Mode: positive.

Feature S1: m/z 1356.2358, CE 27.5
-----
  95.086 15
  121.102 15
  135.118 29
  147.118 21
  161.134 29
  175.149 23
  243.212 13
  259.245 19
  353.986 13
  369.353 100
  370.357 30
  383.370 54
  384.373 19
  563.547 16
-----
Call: Small ions: 161.134 C12H17+, 147.118 C11H15+, 135.118 C10H15+, 121.102 C9H13+, 95.086 C7H11+. No confident formula. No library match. Observed at 1302 s.

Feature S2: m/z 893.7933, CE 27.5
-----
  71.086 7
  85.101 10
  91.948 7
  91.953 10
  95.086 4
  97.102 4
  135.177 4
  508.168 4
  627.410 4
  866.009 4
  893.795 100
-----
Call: Tentative composition C59H105O5+. This ion alone may not settle the call. Observed at 1302 s.

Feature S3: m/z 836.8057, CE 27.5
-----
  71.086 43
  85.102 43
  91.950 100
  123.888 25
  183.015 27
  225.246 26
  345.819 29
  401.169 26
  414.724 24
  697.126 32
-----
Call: Tentative composition C53H106NO5+. Some main peaks are unassigned, so the spectrum may be mixed. Observed at 1302 s.

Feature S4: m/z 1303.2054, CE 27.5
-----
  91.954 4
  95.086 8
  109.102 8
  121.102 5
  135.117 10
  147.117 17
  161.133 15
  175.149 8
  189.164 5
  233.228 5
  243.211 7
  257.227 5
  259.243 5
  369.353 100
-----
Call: Small ions: 161.133 C12H17+, 147.117 C11H15+, 135.117 C10H15+, 121.102 C9H13+, 109.102 C8H13+, 95.086 C7H11+. No confident formula. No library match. Observed at 1304 s.

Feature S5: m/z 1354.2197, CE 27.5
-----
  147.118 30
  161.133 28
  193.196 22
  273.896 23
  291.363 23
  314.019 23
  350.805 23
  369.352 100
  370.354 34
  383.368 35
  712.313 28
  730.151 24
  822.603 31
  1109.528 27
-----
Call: Small ions: 161.133 C12H17+, 147.118 C11H15+. No confident formula. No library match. Observed at 1304 s.

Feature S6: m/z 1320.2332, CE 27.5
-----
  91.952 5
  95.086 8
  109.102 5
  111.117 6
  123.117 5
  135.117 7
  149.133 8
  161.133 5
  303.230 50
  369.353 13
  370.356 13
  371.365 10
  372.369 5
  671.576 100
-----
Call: Small ions: 149.133 C11H17+, 135.117 C10H15+, 123.117 C9H15+, 111.117 C8H15+, 109.102 C8H13+, 95.086 C7H11+. No confident formula. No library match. The spectrum may be mixed. Observed at 1304 s.

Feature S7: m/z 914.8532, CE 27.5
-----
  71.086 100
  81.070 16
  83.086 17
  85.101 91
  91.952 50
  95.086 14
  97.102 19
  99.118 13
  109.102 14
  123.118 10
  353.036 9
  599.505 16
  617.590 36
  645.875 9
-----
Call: Tentative composition C59H112NO5+. Observed at 1304 s.
Assigned peaks: 71.086: C5H11+; 81.070: C6H9+; 83.086: C6H11+; 85.101: C6H13+; 95.086: C7H11+; 97.102: C7H13+; 99.118: C7H15+; 109.102: C8H13+; 123.118: C9H15+; 617.590: C41H77O3+

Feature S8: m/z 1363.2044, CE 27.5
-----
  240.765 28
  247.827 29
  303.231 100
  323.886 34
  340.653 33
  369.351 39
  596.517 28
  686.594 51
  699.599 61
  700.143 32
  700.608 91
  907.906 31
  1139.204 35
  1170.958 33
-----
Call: The ion is C94H156NO4+. This ion alone may not settle the call. Some main peaks are unassigned, so the spectrum may be mixed. Observed at 1304 s.

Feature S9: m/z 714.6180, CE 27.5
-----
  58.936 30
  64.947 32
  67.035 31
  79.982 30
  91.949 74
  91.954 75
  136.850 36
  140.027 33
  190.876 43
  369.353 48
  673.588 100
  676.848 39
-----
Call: Tentative composition C47H81NNaO2+. This ion alone may not settle the call. Some main peaks are unassigned, so the spectrum may be mixed. Observed at 1304 s.

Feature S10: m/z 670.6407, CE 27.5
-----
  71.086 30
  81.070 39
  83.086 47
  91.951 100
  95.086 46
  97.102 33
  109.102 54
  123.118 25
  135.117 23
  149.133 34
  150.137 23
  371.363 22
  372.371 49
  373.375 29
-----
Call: Tentative composition C45H82NO2+. The selected precursor is its M+2 isotope peak. (p = 0.68). Observed at 1305 s.

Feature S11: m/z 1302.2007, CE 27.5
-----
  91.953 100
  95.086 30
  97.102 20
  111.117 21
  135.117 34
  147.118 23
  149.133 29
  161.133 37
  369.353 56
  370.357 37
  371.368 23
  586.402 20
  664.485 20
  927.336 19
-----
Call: Small ions: 161.133 C12H17+, 149.133 C11H17+, 147.118 C11H15+, 135.117 C10H15+, 111.117 C8H15+, 97.102 C7H13+, 95.086 C7H11+. No confident formula. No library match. Observed at 1305 s.

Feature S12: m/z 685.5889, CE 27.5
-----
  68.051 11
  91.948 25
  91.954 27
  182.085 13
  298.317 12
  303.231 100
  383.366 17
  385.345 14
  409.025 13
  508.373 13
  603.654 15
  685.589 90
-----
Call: Likely formula C46H78O2 ([M+Na]+, ion C46H78NaO2+). A better scan would help confirm this. (p = 0.92). Observed at 1306 s.
Ranked candidates for C46H78O2 [M+Na]+: SE 28:1/18:2, CCCCCC=CCC=CCCCCCCCC(=O)OC1CCC2(C)C(=CCC3C2CCC2(C)C(C(C)CCC(C)C(C)C)CCC32)C1 30%; CCCCCC=CCC=CCCCCCCCC(=O)OC1CCC2(C)C(=CCC3(C)C2CCC2(C)C(C(C)CCCC(C)C)CCC23)C1 8%; CCCCCC=CCC=CCCCCCCCC(=O)OC1CCC2(C)C(=CCC3C2CCC2(C)C(C(C)CCCCC(C)C)CCC32)C1 5%; something else 57%

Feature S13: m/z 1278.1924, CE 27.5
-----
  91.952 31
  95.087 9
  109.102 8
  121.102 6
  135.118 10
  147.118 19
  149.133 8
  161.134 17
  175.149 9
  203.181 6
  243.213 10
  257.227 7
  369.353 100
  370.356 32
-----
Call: Small ions: 161.134 C12H17+, 149.133 C11H17+, 147.118 C11H15+, 135.118 C10H15+, 121.102 C9H13+, 109.102 C8H13+, 95.087 C7H11+. No confident formula. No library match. Observed at 1307 s.

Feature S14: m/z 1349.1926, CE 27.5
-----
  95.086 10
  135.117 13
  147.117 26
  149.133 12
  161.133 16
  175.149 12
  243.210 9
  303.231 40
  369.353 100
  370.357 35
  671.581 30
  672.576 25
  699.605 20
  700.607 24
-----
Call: Small ions: 161.133 C12H17+, 149.133 C11H17+, 135.117 C10H15+, 95.086 C7H11+. No confident formula. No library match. Observed at 1307 s.

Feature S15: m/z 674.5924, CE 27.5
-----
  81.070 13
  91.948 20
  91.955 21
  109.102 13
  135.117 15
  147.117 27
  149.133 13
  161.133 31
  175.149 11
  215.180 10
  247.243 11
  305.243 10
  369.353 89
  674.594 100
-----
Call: Likely the lipid CE 18:1 (C45H78O2, [M+Na]+). The selected precursor is its M+1 isotope peak. (p = 0.74). Observed at 1307 s.

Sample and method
Source: Mus musculus
Acquired on: Thermo Q Exactive Orbitrap
Study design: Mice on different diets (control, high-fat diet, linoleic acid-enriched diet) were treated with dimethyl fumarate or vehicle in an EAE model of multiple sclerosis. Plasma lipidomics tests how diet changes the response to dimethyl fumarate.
Medium: high-fat diet
Material: blood plasma
Treatment: dimethyl fumarate
This injection: chromatography: Reversed phase; Thermo Acclaim C30 (150 x 2.1mm,3um); sample source: Plasma
Dataset: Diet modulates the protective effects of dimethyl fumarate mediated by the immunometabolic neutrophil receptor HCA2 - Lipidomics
